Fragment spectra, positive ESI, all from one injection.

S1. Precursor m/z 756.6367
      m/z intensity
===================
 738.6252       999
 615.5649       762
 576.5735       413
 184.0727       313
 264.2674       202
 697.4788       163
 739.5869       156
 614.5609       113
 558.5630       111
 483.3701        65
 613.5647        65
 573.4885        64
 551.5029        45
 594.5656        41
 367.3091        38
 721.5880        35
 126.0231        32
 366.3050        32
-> Losses from the precursor: H2O to 738.6252, C6H12O6 to 576.5735. tR 444 s.

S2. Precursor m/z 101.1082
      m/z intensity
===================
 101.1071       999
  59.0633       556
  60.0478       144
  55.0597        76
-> Ion C5H13N2+, likely [M+H]+ of C5H12N2; structure open. tR 323 s.

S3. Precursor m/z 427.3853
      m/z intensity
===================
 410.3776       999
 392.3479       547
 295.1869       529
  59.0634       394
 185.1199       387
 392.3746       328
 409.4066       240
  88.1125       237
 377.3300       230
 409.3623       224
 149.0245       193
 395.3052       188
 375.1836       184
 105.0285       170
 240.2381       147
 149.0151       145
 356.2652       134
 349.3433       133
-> Losses from the precursor: H2O + NH3 to 392.3479. Fragments with one fitting formula: 88.1125 C5H14N+. tR 230 s.

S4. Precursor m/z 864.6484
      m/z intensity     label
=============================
 864.6453       999 precursor
 184.0730       116 C5H15NO4P+
 806.5672       109 C46H81NO8P+ (loss of C4H10)
-> Best ion formula, uncertain: C50H91NO8P+. tR 450 s.

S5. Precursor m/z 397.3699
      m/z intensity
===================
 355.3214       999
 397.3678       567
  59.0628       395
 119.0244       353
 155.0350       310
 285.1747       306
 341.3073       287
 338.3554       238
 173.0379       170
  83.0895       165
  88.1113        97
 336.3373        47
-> Losses from the precursor: C3H6 to 355.3214, C4H8 to 341.3073. Fragments with one fitting formula: 88.1113 C5H14N+. tR 300 s.

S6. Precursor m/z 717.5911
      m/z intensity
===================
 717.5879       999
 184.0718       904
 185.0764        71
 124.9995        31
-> Ion formula C40H82N2O6P+; adduct and structure open. tR 329 s.

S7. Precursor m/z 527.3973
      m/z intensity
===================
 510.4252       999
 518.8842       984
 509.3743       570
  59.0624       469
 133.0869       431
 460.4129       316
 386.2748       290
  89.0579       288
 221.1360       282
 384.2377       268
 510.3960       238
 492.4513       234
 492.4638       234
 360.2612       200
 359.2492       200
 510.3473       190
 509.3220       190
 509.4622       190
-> Fragments with one fitting formula: 133.0869 C6H13O3+. tR 227 s.

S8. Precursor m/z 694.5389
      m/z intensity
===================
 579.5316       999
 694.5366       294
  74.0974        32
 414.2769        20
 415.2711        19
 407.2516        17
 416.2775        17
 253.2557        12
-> Ion formula C37H77NO8P+; adduct and structure open. tR 271 s.

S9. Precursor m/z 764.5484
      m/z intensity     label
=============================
 623.5050       999
 706.5391       775 C38H77NO8P+ (loss of C2H2O2)
 184.0737       172 C5H15NO4P+
 337.2738        30
-> A weak lead: PS 34:0, C40H78NO10P, [M+H]+. A better scan would help confirm this. tR 357 s.

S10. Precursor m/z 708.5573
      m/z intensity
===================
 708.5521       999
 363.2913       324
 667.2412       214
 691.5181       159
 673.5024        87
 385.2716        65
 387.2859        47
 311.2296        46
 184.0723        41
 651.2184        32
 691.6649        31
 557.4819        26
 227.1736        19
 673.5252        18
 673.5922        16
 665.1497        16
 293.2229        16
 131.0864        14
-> Best ion formula, uncertain: C45H74NO5+. A better scan would help confirm this. tR 439 s.

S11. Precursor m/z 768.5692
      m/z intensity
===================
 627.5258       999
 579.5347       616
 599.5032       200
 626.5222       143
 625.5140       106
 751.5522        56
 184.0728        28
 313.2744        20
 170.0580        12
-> Ion formula C40H83NO10P+; adduct and structure open. tR 383 s.

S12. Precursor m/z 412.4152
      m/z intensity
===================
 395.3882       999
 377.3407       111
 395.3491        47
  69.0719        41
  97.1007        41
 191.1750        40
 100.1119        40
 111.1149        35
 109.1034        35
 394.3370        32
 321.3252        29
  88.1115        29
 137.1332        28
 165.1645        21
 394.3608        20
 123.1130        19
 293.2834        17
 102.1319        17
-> Losses from the precursor: NH3 to 395.3882. Formula candidates: C26H54NO2+ 0.88. If right, neutral C26H53NO2, [M+H]+. If C26H54NO2+: assigned ions: 395.3882 C26H51O2+, 97.1007 C7H13+. tR 227 s.

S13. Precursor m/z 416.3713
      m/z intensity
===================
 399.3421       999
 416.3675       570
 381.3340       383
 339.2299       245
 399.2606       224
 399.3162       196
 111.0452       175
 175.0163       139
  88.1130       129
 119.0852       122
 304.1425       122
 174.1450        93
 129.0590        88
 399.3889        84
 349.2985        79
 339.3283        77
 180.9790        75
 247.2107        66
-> Losses from the precursor: H2O + NH3 to 381.3340. Fragments with one fitting formula: 119.0852 C9H11+, 88.1130 C5H14N+. tR 229 s.

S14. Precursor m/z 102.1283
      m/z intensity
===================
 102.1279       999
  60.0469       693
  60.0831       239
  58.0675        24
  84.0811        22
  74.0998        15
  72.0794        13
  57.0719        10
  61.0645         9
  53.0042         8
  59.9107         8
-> Best ion formula, uncertain: C6H16N+. tR 298 s.

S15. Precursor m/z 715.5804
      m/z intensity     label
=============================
 715.5704       999 precursor
 574.4915       238
 184.0727       190 C5H15NO4P+
 600.5092        62 C35H71NO4P+ (loss of C5H9NO2)
 573.4990        52 C34H70O4P+ (loss of C6H10N2O2)
 713.2697        20
-> Best ion formula, uncertain: C40H80N2O6P+. tR 346 s.

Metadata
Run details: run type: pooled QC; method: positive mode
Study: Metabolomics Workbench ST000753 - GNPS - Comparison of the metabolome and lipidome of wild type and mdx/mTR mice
